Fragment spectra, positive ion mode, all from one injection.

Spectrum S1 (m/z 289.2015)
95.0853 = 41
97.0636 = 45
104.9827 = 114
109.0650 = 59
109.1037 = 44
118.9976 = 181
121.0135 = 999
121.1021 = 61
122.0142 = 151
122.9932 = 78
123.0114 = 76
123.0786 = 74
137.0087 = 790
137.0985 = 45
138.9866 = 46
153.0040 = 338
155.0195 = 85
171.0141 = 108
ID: Best ion formula, uncertain: C15H29O5+. The call may need more than this one scan. Retention time: 481 s.

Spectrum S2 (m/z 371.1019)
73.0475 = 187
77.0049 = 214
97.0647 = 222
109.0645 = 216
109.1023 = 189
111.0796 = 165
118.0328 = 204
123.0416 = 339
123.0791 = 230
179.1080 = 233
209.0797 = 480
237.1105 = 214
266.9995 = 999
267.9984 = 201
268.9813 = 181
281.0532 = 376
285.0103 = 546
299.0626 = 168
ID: Not annotated. Retention time: 492 s.

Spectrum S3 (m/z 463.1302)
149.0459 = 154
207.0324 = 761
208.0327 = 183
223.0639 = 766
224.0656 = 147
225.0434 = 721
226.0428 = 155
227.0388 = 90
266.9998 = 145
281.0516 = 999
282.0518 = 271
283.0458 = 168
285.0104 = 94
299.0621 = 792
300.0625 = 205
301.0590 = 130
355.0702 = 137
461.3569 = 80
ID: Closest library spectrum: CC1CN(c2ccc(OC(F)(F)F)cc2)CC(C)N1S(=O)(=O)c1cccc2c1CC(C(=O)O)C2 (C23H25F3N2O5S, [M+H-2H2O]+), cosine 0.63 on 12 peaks; too weak to name it. Retention time: 494 s.

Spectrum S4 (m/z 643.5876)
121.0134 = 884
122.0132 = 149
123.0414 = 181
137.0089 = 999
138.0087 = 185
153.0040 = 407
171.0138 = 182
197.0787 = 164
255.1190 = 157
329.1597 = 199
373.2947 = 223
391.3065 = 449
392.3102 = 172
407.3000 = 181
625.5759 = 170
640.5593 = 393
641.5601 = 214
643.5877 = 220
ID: Neutral losses: H2O to 625.5759. Retention time: 502 s.

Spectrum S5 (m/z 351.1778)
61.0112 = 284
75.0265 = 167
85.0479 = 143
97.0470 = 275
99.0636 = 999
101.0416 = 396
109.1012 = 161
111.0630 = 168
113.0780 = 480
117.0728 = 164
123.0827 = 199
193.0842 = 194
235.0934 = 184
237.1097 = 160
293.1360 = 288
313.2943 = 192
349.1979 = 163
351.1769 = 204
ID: Best ion formula, uncertain: C17H28NaO6+. The call may need more than this one scan. Some main peaks are unassigned, so the spectrum may be mixed. Retention time: 504 s.

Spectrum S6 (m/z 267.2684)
67.0564 = 104
69.0702 = 121 C5H9+ (loss of C13H26O)
79.0558 = 137
81.0702 = 366 C6H9+ (loss of C12H26O)
83.0861 = 210 C6H11+ (loss of C12H24O)
93.0705 = 156 C7H9+ (loss of C11H26O)
95.0854 = 999 C7H11+ (loss of C11H24O)
97.0646 = 125 C6H9O+ (loss of C12H26)
100.9723 = 113
105.0700 = 124
107.0861 = 119 C8H11+ (loss of C10H24O)
109.1003 = 290 C8H13+ (loss of C10H22O)
111.0828 = 100
121.1016 = 121
123.0813 = 320
123.1177 = 155 C9H15+ (loss of C9H20O)
135.0803 = 105
185.1263 = 145
ID: C18H35O+; most likely C18H34O as [M+H]+. No structure assigned. Estimated probability 0.72. Retention time: 510 s.

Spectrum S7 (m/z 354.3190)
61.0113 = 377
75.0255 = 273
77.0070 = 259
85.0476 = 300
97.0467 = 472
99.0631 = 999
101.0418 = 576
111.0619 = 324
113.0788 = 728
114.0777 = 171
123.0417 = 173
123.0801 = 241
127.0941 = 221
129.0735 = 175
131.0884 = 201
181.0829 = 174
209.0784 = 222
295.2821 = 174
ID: No annotation. Retention time: 518 s.

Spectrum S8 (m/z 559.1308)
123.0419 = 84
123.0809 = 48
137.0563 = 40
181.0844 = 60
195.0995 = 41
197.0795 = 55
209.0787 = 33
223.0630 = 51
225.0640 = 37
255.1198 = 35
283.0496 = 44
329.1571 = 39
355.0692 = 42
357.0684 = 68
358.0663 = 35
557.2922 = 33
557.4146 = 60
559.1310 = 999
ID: Not annotated. Retention time: 532 s.

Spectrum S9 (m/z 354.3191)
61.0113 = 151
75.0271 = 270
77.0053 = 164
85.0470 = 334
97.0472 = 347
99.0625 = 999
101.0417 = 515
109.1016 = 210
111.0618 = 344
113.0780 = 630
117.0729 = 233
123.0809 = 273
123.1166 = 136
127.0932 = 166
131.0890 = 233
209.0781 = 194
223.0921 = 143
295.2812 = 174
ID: Low-mass fragments fit 123.1166 C9H15+, 109.1016 C8H13+. Retention time: 549 s.

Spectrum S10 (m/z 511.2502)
95.0852 = 347 C7H11+
97.0660 = 374
123.0424 = 999
123.0803 = 545
123.1152 = 325
137.0573 = 485
181.0845 = 668
193.0836 = 572
195.0993 = 482
209.0789 = 888
223.0936 = 485
237.1107 = 587
251.1250 = 291
256.2655 = 322
267.1215 = 633
295.1494 = 337
509.2400 = 384
511.2521 = 304 C22H35N6O8+ precursor
ID: Best ion formula, uncertain: C22H35N6O8+. The call may need more than this one scan. Estimated probability 0.56. Retention time: 552 s.

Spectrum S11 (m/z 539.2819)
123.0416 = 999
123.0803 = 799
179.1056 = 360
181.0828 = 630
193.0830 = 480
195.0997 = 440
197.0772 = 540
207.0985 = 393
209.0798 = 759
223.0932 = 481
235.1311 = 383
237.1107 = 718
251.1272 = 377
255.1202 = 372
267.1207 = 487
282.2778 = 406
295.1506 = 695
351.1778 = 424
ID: Unknown. Retention time: 562 s.

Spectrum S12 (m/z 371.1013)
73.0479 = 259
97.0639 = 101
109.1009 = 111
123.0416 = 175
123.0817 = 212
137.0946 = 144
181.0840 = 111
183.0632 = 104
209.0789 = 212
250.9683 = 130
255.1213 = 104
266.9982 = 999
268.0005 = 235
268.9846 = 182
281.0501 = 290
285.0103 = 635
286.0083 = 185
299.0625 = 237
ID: Low-mass fragments fit 109.1009 C8H13+. Retention time: 567 s.

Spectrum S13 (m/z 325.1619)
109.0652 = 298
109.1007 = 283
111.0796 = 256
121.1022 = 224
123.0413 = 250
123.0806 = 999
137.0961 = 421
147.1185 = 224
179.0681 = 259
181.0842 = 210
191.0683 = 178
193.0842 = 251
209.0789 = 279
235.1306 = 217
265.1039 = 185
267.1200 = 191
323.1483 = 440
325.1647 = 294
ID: Tentative formulas, best first: C15H24F3O4+, score 0.10. Low-mass fragments fit 109.1007 C8H13+, 109.0652 C7H9O+. Retention time: 608 s.

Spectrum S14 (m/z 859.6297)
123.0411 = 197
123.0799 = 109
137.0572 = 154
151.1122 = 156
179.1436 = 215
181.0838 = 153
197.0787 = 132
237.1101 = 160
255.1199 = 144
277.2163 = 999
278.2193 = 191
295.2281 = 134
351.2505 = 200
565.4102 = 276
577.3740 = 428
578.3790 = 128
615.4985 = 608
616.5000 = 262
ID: Low-mass fragments fit 151.1122 C10H15O+. Retention time: 614 s.

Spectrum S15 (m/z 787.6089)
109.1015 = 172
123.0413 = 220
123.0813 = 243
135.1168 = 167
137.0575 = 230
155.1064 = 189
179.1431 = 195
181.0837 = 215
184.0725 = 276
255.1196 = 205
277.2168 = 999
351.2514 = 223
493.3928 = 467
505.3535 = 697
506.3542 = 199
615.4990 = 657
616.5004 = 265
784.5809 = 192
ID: Low-mass fragments fit 135.1168 C10H15+, 109.1015 C8H13+. Retention time: 628 s.

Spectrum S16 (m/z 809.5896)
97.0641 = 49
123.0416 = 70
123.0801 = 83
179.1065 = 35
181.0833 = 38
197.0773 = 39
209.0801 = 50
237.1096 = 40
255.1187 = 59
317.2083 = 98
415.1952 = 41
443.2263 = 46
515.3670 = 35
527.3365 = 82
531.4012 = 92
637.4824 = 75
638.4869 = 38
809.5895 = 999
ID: Unassigned. Retention time: 633 s.

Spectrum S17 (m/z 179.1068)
91.0546 = 50 C7H7+ (loss of C4H8O2)
95.0837 = 59
96.0550 = 54
105.0685 = 150
107.0841 = 72
108.0823 = 68
115.0549 = 76 C9H7+ (loss of C2H8O2)
116.0623 = 45
119.0862 = 88 C9H11+ (loss of C2H4O2)
121.0910 = 59
122.0731 = 125 C8H10O+•
123.0806 = 999
135.0817 = 168
135.1098 = 67
136.0885 = 51
137.0959 = 245
138.0920 = 128
161.0978 = 46
ID: Best ion formula, uncertain: C11H15O2+. The call may need more than this one scan. Estimated probability 0.77. Retention time: 656 s.

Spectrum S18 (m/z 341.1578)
95.0483 = 161 C6H7O+
95.0857 = 204 C7H11+
97.0645 = 322 C6H9O+
109.0659 = 206 C7H9O+
109.1013 = 505 C8H13+
111.0801 = 237 C7H11O+
119.0866 = 381
121.1009 = 433
123.0801 = 999
133.1020 = 303 C10H13+
135.1177 = 168 C10H15+
137.0966 = 461
149.0961 = 167 C10H13O+ (loss of C5H13NaO6)
151.1118 = 169 C10H15O+ (loss of C5H11NaO6)
165.0917 = 236 C10H13O2+ (loss of C5H13NaO5)
181.0830 = 169
183.0636 = 335
209.0770 = 289
ID: Best ion formula, uncertain: C15H26NaO7+. The call may need more than this one scan. Estimated probability 0.63. Retention time: 688 s.

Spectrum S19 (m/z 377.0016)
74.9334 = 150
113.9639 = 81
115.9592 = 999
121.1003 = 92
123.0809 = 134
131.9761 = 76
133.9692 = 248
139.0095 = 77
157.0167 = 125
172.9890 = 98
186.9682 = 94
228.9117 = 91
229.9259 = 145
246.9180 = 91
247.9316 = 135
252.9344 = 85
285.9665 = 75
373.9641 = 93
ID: Unknown. Retention time: 803 s.

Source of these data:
Mass spectrometer: maXis
Study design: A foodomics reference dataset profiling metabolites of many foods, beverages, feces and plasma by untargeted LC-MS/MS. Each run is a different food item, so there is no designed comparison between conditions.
Run type: blank
Method: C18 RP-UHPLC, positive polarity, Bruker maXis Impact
Dataset: CIAO C18-LC-MS/MS Positive Polarity
